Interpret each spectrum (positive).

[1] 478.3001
126.0218 100 C2H8NO3S+
140.0390 13
145.1007 8 C11H13+
147.1167 7 C11H15+
149.1318 8 C11H17+
159.1174 15 C12H15+
161.1348 10 C9H21S+
173.1314 7 C13H17+
189.1269 8 C13H17O+
201.1635 10 C15H21+
208.0633 6 C7H14NO4S+
211.1489 8 C16H19+
213.1639 10 C16H21+
215.1800 8 C16H23+
216.1852 6
227.1814 6 C14H27S+
319.2420 22 C24H31+ (C3H13NO4S lost)
337.2536 49 C24H33O+ (C3H11NO3S lost)
355.2635 44 C24H35O2+ (C3H9NO2S lost)
356.2702 7
462.2689 6 C26H40NO4S+ (CH4 lost)
478.3004 6 C27H44NO4S+ precursor
-> Ion formula probably C27H44NO4S+. Confidence 0.60. Elutes at 306 s.
Ranked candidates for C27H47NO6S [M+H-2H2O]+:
CC(CCC(=O)NCCS(=O)(=O)O)C1CCC2C3C(CCC12C)C1(C)CCC(O)CC1CC3(C)O: 0.30
CC(CCC(=O)NCCS(=O)(=O)O)C1CCC2C3C(O)C(C)C4CC(O)CCC4(C)C3CCC12C: 0.07
COC1CC2CC(O)CCC2(C)C2CCC3(C)C(C(C)CCC(=O)NCCS(=O)(=O)O)CCC3C12: 0.07
COC1CCC2(C)C(C1)CC(O)C1C2CCC2(C)C(C(C)CCC(=O)NCCS(=O)(=O)O)CCC12: 0.06
COS(=O)(=O)CCNC(=O)CCC(C)C1CCC2C3C(O)CC4CC(O)CCC4(C)C3CCC12C: 0.04
not listed: 0.46

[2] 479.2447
109.1009 6 C8H13+
121.1008 7 C9H13+
143.0856 6 C11H11+
147.1150 7
159.1176 5 C12H15+
175.1489 5 C13H19+
187.1475 5 C14H19+
201.1676 4 C12H25S+
211.1459 14
213.1662 6 C13H25S+
215.1793 7 C16H23+
239.1806 4
241.1926 9
255.2106 7 C19H27+
267.2071 5
281.2300 4 C18H33S+ (C6H7NaO6 lost)
381.2770 78 C24H38NaO2+ (H2O4S lost)
382.2797 19
399.2882 100 C24H40NaO3+ (SO3 lost)
400.2915 27
401.3420 5
479.2426 19 C24H40NaO6S+ precursor
-> C24H40NaO6S+; most likely C24H40O6S as [M+Na]+. No structure assigned. Confidence 0.80. Elutes at 338 s.
Ranked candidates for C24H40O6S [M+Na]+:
SLCA - Sulfolithocholic acid, CC(CCC(=O)O)C1CCC2C3CCC4CC(OS(=O)(=O)O)CCC4(C)C3CCC12C: 0.37
not listed: 0.63

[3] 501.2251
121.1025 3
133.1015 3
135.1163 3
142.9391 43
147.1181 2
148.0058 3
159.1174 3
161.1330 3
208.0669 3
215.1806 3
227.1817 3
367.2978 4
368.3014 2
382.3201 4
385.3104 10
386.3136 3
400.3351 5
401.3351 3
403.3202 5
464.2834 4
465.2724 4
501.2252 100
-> Fragments with one fitting formula: 161.1330 C12H17+, 159.1174 C12H15+, 135.1163 C10H15+, 133.1015 C10H13+. No confident formula. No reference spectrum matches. Elutes at 338 s.

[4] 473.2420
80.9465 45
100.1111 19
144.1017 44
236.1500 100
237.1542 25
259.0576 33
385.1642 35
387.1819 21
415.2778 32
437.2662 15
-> Losses from the precursor: HCl to 437.2662. Fragments with one fitting formula: 100.1111 C6H14N+. No confident formula. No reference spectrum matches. Elutes at 377 s.

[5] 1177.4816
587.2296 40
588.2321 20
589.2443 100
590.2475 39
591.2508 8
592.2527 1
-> Ion formula probably C70H65N8O10+. This ion alone may not settle the call. Some main peaks are unassigned, so the spectrum may be mixed. Elutes at 519 s.

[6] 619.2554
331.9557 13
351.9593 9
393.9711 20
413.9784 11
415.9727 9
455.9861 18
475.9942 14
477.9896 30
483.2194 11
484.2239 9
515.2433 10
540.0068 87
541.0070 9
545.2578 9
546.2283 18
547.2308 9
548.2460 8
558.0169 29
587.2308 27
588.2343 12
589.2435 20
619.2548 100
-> Losses from the precursor: CH2O to 589.2435, CH4O to 587.2308. No confident formula. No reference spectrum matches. Elutes at 523 s.

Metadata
Organism or sample type: Kyphosus sandwicensis
Instrument: maXis
Preparation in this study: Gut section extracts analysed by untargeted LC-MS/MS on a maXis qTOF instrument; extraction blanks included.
Material: gut (foregut or midgut)
Setting: farmed
Treatment: Sargassum diet
Data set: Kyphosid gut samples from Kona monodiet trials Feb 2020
Tags: fish, seaweed, digestion, metabolomics
